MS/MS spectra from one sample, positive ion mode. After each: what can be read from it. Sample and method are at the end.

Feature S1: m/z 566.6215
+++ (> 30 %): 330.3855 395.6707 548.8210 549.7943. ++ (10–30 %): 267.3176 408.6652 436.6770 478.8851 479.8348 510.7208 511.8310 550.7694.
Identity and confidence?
Likely inorganic or metal-containing ion. Retention time: 4403 s.

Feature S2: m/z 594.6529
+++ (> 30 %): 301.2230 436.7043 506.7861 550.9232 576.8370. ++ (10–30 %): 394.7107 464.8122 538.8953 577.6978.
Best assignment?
The ion is C40H84NO+. This scan alone may not settle the call. Retention time: 4409 s.

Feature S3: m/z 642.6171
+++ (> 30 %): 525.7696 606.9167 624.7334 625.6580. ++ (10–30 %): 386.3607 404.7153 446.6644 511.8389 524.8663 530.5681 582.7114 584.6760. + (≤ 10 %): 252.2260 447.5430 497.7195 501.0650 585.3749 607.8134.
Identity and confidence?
Best ion formula, uncertain: C43H80NO2+. Retention time: 4416 s.

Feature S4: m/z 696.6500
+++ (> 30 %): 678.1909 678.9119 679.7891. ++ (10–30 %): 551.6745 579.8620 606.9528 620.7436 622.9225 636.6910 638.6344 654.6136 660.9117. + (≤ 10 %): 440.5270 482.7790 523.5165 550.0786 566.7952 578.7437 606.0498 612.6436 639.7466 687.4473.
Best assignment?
Best ion formula, uncertain: C43H86NO5+. Retention time: 4417 s.

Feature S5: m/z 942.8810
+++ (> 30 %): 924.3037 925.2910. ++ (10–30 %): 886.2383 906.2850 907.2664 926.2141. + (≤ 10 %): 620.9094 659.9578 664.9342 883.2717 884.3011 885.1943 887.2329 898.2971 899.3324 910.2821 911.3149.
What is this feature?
Best ion formula, uncertain: C61H116NO5+. This scan alone may not settle the call. Retention time: 4418 s.

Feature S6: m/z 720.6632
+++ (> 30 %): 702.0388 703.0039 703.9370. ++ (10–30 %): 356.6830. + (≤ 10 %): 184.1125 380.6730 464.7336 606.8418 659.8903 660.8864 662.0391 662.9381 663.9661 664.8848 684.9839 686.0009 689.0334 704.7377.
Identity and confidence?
Best ion formula, uncertain: C49H86NO2+. This scan alone may not settle the call. Retention time: 4420 s.

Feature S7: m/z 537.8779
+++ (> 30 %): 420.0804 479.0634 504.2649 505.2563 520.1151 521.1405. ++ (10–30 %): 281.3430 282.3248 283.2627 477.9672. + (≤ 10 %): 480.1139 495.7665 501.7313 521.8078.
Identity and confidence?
Likely inorganic or metal-containing ion. This scan alone may not settle the call. Retention time: 4428 s.

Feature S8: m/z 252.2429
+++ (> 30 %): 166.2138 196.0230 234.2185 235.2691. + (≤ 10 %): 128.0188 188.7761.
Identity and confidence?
The ion is C15H30N3+. This scan alone may not settle the call. Some main peaks are unassigned, so the spectrum may be mixed. Retention time: 4431 s.

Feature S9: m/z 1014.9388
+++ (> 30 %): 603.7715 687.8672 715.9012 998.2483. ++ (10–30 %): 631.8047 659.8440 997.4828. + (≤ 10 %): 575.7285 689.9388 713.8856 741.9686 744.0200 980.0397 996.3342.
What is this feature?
The ion is C65H124NO6+. This scan alone may not settle the call. Retention time: 4433 s.

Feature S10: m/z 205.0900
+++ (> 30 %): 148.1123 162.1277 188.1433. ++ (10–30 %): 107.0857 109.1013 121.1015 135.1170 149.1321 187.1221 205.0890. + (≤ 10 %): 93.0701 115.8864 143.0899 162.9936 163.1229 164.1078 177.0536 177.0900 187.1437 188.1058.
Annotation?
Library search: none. No confident formula. Small ions: 109.1013 C8H13+. Retention time: 4437 s.

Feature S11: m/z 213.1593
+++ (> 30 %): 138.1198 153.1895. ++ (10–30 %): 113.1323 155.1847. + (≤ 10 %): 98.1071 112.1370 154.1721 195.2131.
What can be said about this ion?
Best ion formula, uncertain: C11H21N2O2+. Some main peaks are unassigned, so the spectrum may be mixed. Retention time: 4438 s.

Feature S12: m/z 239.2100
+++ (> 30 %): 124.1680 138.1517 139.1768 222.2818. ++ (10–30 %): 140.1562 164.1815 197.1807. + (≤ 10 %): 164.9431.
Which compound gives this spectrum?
The ion is C14H27N2O+. This scan alone may not settle the call. Some main peaks are unassigned, so the spectrum may be mixed. Retention time: 4439 s.

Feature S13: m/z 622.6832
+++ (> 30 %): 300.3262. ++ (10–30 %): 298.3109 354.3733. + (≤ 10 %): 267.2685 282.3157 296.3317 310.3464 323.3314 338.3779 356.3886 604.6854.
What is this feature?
Best ion formula, uncertain: C42H88NO+. Retention time: 4440 s.
Annotated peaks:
354.3733 C23H48NO+
323.3314 C22H43O+
300.3262 C19H42NO+
298.3109 C19H40NO+
282.3157 C19H40N+
267.2685 C18H35O+

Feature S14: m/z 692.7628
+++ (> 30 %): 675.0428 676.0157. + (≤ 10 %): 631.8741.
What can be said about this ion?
Likely inorganic or metal-containing ion. This scan alone may not settle the call. Retention time: 4466 s.

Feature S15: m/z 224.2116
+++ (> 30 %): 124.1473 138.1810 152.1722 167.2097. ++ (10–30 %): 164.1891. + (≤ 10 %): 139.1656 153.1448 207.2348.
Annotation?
The ion is C13H26N3+. This scan alone may not settle the call. Some main peaks are unassigned, so the spectrum may be mixed. Retention time: 4470 s.

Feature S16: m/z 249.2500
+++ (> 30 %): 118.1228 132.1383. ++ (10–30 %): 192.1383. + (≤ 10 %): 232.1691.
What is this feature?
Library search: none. No confident formula. Retention time: 4472 s.

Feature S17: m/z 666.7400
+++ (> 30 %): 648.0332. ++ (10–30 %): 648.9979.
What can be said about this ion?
Likely inorganic or metal-containing ion. This scan alone may not settle the call. Retention time: 4484 s.

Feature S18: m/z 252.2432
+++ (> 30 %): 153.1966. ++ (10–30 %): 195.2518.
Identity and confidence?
The ion is C15H30N3+. This scan alone may not settle the call. Some main peaks are unassigned, so the spectrum may be mixed. Retention time: 4497 s.

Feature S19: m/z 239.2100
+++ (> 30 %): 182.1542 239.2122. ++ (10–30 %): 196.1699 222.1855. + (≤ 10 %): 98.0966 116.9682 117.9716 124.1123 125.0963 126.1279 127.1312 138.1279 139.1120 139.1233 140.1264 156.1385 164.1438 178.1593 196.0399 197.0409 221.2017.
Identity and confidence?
Likely formula C14H26N2O ([M+H]+, ion C14H27N2O+). Retention time: 4501 s.
Annotated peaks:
239.2122 C14H27N2O+ (precursor)
222.1855 C14H24NO+ loss of NH3
221.2017 C14H25N2+ loss of H2O
196.1699 C12H22NO+ loss of C2H5N
182.1542 C11H20NO+ loss of C3H7N
178.1593 C12H20N+ loss of C2H7NO
164.1438 C11H18N+ loss of C3H9NO
139.1233 C8H15N2+
139.1120 C9H15O+
138.1279 C9H16N+
126.1279 C8H16N+
125.0963 C8H13O+
124.1123 C8H14N+
98.0966 C6H12N+

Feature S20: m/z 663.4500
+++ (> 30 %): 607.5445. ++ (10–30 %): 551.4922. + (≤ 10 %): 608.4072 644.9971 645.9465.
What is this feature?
Best ion formula, uncertain: C42H64O4P+. This scan alone may not settle the call. Retention time: 4512 s.

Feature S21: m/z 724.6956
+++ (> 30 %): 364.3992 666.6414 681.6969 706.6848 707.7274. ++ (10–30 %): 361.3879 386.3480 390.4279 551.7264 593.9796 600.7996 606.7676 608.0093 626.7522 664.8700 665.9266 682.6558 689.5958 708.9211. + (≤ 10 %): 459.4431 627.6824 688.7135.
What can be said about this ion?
Best ion formula, uncertain: C49H90NO2+. Retention time: 4517 s.

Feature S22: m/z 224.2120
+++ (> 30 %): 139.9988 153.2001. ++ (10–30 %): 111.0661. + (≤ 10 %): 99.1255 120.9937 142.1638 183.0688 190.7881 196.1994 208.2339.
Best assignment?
The ion is C13H26N3+. This scan alone may not settle the call. Some main peaks are unassigned, so the spectrum may be mixed. Retention time: 4532 s.

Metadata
Organism: Homo sapiens
Instrument: LTQ Orbitrap Velos
Time: 12 h
Treatment: icMERS-CoV infection
Material: primary human airway epithelial cells
Method: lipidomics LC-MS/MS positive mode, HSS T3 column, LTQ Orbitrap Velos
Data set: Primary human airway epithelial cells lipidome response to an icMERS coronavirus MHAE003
